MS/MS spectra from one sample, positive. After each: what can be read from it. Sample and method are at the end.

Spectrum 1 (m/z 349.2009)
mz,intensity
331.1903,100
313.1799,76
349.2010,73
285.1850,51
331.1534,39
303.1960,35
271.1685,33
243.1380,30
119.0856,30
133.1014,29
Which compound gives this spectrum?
Losses from the precursor: 2 H2O to 313.1799, CH2O2 to 303.1960, CH2O2 + H2O to 285.1850. Likely formula C20H28O5 ([M+H]+, ion C20H29O5+). (p = 0.87). tR 8.3 min.

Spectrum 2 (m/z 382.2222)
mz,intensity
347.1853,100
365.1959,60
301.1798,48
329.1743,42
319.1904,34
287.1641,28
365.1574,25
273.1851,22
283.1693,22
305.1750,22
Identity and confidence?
Losses from the precursor: NH3 to 365.1959, H2O + NH3 to 347.1853. Likely formula C20H28O6 ([M+NH4]+, ion C20H32NO6+). (p = 0.98). tR 8.4 min.

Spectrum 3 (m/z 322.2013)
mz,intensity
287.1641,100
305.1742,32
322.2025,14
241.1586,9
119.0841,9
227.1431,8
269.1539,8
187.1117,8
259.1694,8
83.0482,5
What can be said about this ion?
Losses from the precursor: H2O + NH3 to 287.1641. Likely formula C18H24O4 ([M+NH4]+, ion C18H28NO4+). tR 8.4 min.

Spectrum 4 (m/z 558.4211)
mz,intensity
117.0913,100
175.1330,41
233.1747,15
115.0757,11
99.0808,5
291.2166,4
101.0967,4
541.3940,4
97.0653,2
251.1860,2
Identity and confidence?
Tentatively PPG (9), CC(O)COC(C)COC(C)COC(C)COC(C)COC(C)COC(C)COC(C)COC(C)CO (C27H56O10, [M+NH4]+). (p = 0.67). tR 8.5 min.
Structure candidates for C27H56O10 [M+NH4]+, most likely first: PPG (9), CC(O)COC(C)COC(C)COC(C)COC(C)COC(C)COC(C)COC(C)COC(C)CO (0.67); other (0.33)

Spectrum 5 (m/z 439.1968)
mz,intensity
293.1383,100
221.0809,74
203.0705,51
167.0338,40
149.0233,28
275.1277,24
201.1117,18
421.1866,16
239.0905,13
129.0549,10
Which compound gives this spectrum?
By mass alone: 129.0549 C6H9O3+. Formula: undetermined. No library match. tR 8.5 min.

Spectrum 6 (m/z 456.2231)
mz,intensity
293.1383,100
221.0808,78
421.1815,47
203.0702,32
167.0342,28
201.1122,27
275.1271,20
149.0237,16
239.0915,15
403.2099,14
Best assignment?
Likely formula C22H30O9 ([M+NH4]+, ion C22H34NO9+). A better scan would help confirm this. (p = 0.91). tR 8.5 min.

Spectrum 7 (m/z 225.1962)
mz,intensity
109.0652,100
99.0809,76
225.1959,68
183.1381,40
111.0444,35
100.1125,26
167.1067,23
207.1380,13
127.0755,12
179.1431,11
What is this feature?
Tentative composition C13H25N2O+. (p = 0.69). tR 8.5 min.
Structure candidates for C13H24N2O [M+H]+, most likely first: Dicyclohexylurea, O=C(NC1CCCCC1)NC1CCCCC1 (0.25); other (0.75)

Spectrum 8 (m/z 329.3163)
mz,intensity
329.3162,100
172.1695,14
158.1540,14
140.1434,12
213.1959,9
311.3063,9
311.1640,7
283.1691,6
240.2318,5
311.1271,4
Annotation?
Losses from the precursor: H2O to 311.3063. Likely formula C19H40N2O2 ([M+H]+, ion C19H41N2O2+). (p = 0.85). tR 8.5 min.

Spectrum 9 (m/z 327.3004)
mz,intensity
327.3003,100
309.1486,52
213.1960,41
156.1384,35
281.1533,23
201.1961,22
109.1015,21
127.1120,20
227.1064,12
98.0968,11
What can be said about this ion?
Likely formula C19H38N2O2 ([M+H]+, ion C19H39N2O2+). (p = 0.84). tR 8.6 min.

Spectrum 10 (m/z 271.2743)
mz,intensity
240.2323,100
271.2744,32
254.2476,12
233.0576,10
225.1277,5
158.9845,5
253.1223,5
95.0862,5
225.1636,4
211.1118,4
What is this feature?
Losses from the precursor: NH3 to 254.2476, CH5N to 240.2323. Candidate ion formulas, none certain: C16H35N2O+ 0.74. If right, neutral C16H34N2O, [M+H]+. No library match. tR 8.6 min.

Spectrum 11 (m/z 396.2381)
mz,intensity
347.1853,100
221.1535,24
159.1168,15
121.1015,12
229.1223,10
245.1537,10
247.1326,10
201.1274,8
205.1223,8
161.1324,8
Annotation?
Likely formula C21H30O6 ([M+NH4]+, ion C21H34NO6+). tR 8.6 min.

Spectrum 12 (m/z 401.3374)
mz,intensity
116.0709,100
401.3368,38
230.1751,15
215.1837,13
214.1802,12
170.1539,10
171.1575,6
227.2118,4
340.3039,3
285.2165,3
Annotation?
By mass alone: 116.0709 C5H10NO2+. Candidate ion formulas, none certain: C22H45N2O4+ 0.18. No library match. tR 8.6 min.

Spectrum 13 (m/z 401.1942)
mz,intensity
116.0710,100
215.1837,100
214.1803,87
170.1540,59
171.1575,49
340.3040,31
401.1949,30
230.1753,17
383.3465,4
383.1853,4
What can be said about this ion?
By mass alone: 170.1540 C10H20NO+, 116.0710 C5H10NO2+. Formula: undetermined. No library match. tR 8.6 min.

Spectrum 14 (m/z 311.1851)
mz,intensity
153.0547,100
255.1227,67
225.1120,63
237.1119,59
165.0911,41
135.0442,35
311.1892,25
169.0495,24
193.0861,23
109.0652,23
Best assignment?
Losses from the precursor: C4H8 to 255.1227. Likely formula C17H26O5 ([M+H]+, ion C17H27O5+). (p = 0.77). tR 8.6 min.

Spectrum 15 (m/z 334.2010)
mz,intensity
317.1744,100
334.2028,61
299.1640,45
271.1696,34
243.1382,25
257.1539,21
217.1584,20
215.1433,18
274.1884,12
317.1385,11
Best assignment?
Losses from the precursor: H2O + NH3 to 299.1640, C3H9NO2 to 243.1382. Likely formula C19H24O4 ([M+NH4]+, ion C19H28NO4+). tR 8.7 min.

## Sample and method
Source given for the study: environmental samples
MS platform: Q Exactive
Preparation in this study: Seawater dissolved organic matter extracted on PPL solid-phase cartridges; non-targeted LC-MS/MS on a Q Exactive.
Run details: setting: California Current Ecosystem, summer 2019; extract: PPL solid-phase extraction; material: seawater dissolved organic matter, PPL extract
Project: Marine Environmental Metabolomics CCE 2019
